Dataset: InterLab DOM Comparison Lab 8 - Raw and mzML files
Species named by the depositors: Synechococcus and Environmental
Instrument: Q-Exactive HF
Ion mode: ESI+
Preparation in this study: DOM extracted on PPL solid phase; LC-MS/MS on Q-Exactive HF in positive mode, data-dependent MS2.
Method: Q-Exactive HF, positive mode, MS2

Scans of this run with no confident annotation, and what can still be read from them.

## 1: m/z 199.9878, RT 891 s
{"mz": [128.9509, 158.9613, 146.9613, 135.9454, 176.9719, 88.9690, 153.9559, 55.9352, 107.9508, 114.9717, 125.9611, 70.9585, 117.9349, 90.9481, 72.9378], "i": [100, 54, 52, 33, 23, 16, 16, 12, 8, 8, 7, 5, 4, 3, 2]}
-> Reads as inorganic or metal-containing ion. Confidence 0.80.

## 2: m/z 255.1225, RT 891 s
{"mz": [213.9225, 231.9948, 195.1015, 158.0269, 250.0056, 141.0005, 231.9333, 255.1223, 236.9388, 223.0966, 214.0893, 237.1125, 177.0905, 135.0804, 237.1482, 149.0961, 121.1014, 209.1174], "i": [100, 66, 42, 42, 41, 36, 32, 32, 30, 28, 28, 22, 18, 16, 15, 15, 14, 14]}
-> Best ion formula, uncertain: C13H19O5+. This spectrum alone may not be enough to confirm it.

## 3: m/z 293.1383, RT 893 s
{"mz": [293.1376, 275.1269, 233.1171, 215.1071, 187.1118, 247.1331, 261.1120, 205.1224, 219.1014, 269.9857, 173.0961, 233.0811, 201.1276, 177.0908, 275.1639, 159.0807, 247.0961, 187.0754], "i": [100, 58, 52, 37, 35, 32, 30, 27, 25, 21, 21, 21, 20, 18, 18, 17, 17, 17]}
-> Composition C16H21O5+; not identified further. Confidence 0.99.
Peaks:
- 159.0807 C11H11O+
- 173.0961 C12H13O+
- 177.0908 C11H13O2+
- 187.0754 C12H11O2+
- 187.1118 C13H15O+
- 201.1276 C14H17O+ (C2H4O4 lost)
- 205.1224 C13H17O2+ (C3H4O3 lost)
- 215.1071 C14H15O2+ (C2H6O3 lost)
- 219.1014 C13H15O3+ (C3H6O2 lost)
- 233.0811 C13H13O4+ (C3H8O lost)
- 233.1171 C14H17O3+ (C2H4O2 lost)
- 247.0961 C14H15O4+ (C2H6O lost)
- 247.1331 C15H19O3+ (CH2O2 lost)
- 261.1120 C15H17O4+ (CH4O lost)
- 293.1376 precursor

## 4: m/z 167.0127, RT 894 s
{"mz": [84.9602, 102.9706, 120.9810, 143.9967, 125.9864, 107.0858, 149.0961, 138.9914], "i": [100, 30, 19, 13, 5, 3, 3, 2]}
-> Reads as inorganic or metal-containing ion. Confidence 0.80.

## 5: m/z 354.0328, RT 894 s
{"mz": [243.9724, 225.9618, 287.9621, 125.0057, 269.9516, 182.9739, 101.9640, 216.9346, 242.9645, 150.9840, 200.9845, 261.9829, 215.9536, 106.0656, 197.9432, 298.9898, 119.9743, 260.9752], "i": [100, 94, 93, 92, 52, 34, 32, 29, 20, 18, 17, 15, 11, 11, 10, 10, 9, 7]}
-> Reads as inorganic or metal-containing ion. Confidence 0.80.

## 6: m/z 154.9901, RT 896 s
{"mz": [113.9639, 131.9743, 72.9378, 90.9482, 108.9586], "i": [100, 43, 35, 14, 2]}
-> Reads as inorganic or metal-containing ion. Confidence 0.80.

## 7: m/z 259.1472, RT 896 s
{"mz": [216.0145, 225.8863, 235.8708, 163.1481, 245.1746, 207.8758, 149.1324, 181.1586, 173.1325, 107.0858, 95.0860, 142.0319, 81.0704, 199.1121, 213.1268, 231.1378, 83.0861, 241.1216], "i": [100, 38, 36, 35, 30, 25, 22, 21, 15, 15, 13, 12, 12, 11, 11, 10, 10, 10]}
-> Low-mass fragments fit 163.1481 C12H19+, 149.1324 C11H17+, 107.0858 C8H11+, 95.0860 C7H11+, 83.0861 C6H11+, 81.0704 C6H9+.

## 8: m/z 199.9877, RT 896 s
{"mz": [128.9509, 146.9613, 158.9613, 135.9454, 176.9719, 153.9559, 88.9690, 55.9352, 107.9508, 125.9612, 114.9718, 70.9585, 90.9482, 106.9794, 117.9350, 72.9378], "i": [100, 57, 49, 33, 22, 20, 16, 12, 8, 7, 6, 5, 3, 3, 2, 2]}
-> Reads as inorganic or metal-containing ion. Confidence 0.80.

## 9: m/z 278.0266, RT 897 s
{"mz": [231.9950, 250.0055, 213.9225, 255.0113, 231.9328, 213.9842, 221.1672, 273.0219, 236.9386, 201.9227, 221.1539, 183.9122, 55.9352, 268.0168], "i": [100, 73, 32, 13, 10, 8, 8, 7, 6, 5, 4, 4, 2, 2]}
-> Reads as metal adduct ion. Confidence 0.59.

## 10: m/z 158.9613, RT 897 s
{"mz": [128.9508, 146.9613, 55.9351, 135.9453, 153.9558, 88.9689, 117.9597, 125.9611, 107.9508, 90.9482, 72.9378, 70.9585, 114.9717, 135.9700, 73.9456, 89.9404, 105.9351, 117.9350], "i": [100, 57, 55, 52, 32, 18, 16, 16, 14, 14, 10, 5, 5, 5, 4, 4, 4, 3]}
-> Reads as inorganic or metal-containing ion. Confidence 0.80.

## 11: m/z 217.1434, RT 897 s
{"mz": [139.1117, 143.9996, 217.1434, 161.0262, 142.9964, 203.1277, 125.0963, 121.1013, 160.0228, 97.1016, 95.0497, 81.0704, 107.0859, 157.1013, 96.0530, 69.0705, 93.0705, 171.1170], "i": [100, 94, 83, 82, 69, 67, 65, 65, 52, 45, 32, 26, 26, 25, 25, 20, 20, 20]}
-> Likely Undecanedioic acid, O=C(O)CCCCCCCCCC(=O)O or a close isomer (C11H20O4, [M+H]+). Confidence 0.76.
Peaks:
- 69.0705 C5H9+
- 81.0704 C6H9+
- 93.0705 C7H9+
- 95.0497 C6H7O+
- 97.1016 C7H13+
- 107.0859 C8H11+
- 121.1013 C9H13+ (C2H8O4 lost)
- 125.0963 C8H13O+ (C3H8O3 lost)
- 139.1117 C9H15O+ (C2H6O3 lost)
- 203.1277 C10H19O4+ (CH2 lost)
- 217.1434 precursor
Candidates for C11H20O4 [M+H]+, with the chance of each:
- Undecanedioic acid, O=C(O)CCCCCCCCCC(=O)O 0.28
- 10-Methoxy-10-oxodecanoic acid, COC(=O)CCCCCCCCC(=O)O 0.26
- not listed 0.46

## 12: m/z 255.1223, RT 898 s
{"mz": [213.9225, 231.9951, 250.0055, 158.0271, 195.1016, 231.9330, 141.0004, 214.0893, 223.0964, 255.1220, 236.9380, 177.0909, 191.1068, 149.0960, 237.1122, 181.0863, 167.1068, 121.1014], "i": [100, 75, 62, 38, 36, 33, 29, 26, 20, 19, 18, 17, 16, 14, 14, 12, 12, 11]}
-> Best ion formula, uncertain: C13H19O5+. This spectrum alone may not be enough to confirm it. Much of the strong signal is not assigned to this ion.

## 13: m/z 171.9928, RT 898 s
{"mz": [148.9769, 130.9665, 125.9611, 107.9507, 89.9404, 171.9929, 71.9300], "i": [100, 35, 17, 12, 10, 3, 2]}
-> Reads as inorganic or metal-containing ion. Confidence 0.80.

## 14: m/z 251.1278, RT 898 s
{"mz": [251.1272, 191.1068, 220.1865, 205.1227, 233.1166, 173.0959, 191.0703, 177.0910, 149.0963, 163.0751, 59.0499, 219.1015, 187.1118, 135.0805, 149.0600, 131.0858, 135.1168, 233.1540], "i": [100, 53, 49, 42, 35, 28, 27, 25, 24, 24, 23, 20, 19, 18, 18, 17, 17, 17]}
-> C14H19O4+; most likely C14H18O4 as [M+H]+. No structure assigned. Confidence 0.82.
Peaks:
- 59.0499 C3H7O+
- 131.0858 C10H11+
- 135.0805 C9H11O+
- 135.1168 C10H15+
- 149.0600 C9H9O2+
- 149.0963 C10H13O+
- 163.0751 C10H11O2+ (C4H8O2 lost)
- 173.0959 C12H13O+ (C2H6O3 lost)
- 177.0910 C11H13O2+ (C3H6O2 lost)
- 187.1118 C13H15O+ (CH2O2 + H2O lost)
- 191.0703 C11H11O3+ (C3H8O lost)
- 191.1068 C12H15O2+ (C2H4O2 lost)
- 205.1227 C13H17O2+ (CH2O2 lost)
- 219.1015 C13H15O3+ (CH4O lost)
- 251.1272 precursor

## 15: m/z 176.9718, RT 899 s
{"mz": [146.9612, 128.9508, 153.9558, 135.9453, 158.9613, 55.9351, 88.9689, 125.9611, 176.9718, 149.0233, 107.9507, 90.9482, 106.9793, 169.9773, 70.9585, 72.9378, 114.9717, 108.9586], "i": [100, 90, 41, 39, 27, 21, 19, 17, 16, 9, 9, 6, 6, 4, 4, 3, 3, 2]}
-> Reads as inorganic or metal-containing ion. Confidence 0.80.
